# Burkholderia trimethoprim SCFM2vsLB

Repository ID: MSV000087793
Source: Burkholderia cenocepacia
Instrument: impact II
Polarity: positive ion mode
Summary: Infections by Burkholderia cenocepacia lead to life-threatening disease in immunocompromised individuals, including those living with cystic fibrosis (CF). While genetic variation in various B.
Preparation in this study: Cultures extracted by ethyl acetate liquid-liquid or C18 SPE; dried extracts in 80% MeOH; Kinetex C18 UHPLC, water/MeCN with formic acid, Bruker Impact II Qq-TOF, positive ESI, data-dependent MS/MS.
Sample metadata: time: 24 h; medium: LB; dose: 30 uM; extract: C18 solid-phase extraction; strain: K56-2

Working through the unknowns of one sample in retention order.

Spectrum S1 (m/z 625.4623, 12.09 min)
95.033 11
122.057 4 C5H9NNaO+
207.159 20
239.148 12
251.173 35 C12H24N2NaO2+
294.228 8
324.225 100 C15H31N3NaO3+
Result: Ion formula probably C30H62N6NaO6+.

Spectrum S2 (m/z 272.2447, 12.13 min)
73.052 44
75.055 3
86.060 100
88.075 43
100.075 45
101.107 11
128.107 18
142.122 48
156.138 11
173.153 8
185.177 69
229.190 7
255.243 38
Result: Fragments with one fitting formula: 101.107 C5H13N2+.

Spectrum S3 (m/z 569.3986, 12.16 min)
95.034 12 C2H7O4+
122.056 5
179.127 26
223.141 32
296.194 100 C13H27N3NaO3+
Result: Ion formula probably C26H54N6NaO6+.

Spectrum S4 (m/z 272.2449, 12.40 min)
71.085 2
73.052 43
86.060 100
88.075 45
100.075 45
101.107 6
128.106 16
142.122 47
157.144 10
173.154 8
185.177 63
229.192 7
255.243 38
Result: Fragments with one fitting formula: 157.144 C7H17N4+, 101.107 C5H13N2+.

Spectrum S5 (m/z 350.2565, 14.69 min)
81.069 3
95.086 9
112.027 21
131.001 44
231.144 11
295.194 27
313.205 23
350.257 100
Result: Fragments with one fitting formula: 95.086 C7H11+, 81.069 C6H9+.

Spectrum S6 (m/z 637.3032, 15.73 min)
83.049 4 C5H7O+
147.117 19 C11H15+
163.015 3 C5H8O4P+
239.047 9 C11H12O4P+
260.993 2
337.023 62 C11H15O8P2+
393.086 46 C15H23O8P2+
469.117 8 C21H27O8P2+
525.180 20 C25H35O8P2+
581.243 26 C29H43O8P2+ (C4H8 lost)
637.305 100 C33H51O8P2+ precursor
Result: Tentatively CC(C)(C)c1ccc(OP2(=O)OCC3(CO2)COP(=O)(Oc2ccc(C(C)(C)C)cc2C(C)(C)C)OC3)c(C(C)(C)C)c1 (C33H50O8P2, [M+H]+).
Ranked candidates for C33H50O8P2 [M+H]+: CC(C)(C)c1ccc(OP2(=O)OCC3(CO2)COP(=O)(Oc2ccc(C(C)(C)C)cc2C(C)(C)C)OC3)c(C(C)(C)C)c1 0.64 | not listed 0.36

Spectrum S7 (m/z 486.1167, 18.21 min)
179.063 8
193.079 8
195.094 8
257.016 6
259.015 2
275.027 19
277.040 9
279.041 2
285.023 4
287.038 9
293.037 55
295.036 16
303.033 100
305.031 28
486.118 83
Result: Formula candidates: C19H24N3O10S+ 0.55. If right, neutral C19H23N3O10S, [M+H]+. Assuming C19H24N3O10S+: assigned ions: 293.037 C16H9N2O2S+, 195.094 C10H15N2S+, 193.079 C10H13N2S+, 179.063 C9H11N2S+.

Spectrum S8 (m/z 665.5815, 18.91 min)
115.086 100 C5H11N2O+
159.077 5 C6H11N2O3+
352.287 10 C24H36N2+•
665.583 77 C40H77N2O5+ precursor
Result: [M+H]+ of C40H76N2O5; a weak lead is CCCCCCCCCC=CCCCCCCCC(=O)OC(CCCCCCCC)CCCCCCC(=O)NC(CCCN)C(=O)O or something close to it. Likely class: Carboxylic acids and derivatives.
Ranked candidates for C40H76N2O5 [M+H]+: CCCCCCCCCCCCCC(CC(=O)NC(CCCN)C(=O)O)OC(=O)CCCCCCCCCC1CC1CCCCCC 0.22 | CCCCCCCCCC=CCCCCCCCC(=O)OC(CCCCCCCC)CCCCCCC(=O)NC(CCCN)C(=O)O 0.10 | not listed 0.68

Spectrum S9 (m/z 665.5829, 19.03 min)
70.065 15 C4H8N+
115.086 100 C5H11N2O+
133.097 8 C5H13N2O2+
237.219 5
352.285 14 C21H38NO3+
665.582 78 C40H77N2O5+ precursor
Result: [M+H]+ of C40H76N2O5; a weak lead is CCCCCCCCCC=CCCCCCCCCCC(=O)OC(CCCCCC)CCCCCCC(=O)NC(CCCN)C(=O)O or something close to it.

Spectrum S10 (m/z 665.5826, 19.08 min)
70.065 22 C4H8N+
115.086 100 C5H11N2O+
133.097 6 C5H13N2O2+
237.222 5 C16H29O+
352.285 10 C21H38NO3+
665.582 73 C40H77N2O5+ precursor
Result: [M+H]+ of C40H76N2O5; a weak lead is CCCCCCCCCC=CCCCCCCCCCC(=O)OC(CCCCCC)CCCCCCC(=O)NC(CCCN)C(=O)O or something close to it. Likely class: Carboxylic acids and derivatives.

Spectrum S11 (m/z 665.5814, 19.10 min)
70.065 17 C4H8N+
115.086 100 C5H11N2O+
133.098 7 C5H13N2O2+
237.223 5
352.285 11 C21H38NO3+
665.581 69 C40H77N2O5+ precursor
Result: [M+H]+ of C40H76N2O5; a weak lead is CCCCCCCCCC=CCCCCCCCCCC(=O)OC(CCCCCC)CCCCCCC(=O)NC(CCCN)C(=O)O or something close to it.

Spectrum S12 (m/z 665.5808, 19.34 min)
70.065 20 C4H8N+
115.086 100 C5H11N2O+
119.085 49 C9H11+
159.076 4
352.286 11 C24H36N2+•
665.581 73 C40H77N2O5+ precursor
Result: C40H77N2O5+; most likely C40H76N2O5 as [M+H]+. No structure assigned. Likely class: Carboxylic acids and derivatives.
Ranked candidates for C40H76N2O5 [M+H]+: CCCCCCCCCC=CCCCCCCCC(=O)OC(CCCCCCCC)CCCCCCC(=O)NC(CCCN)C(=O)O 0.25 | CCCCCCCCCCCCCC(CC(=O)NC(CCCN)C(=O)O)OC(=O)CCCCCCCCCC1CC1CCCCCC 0.11 | not listed 0.64
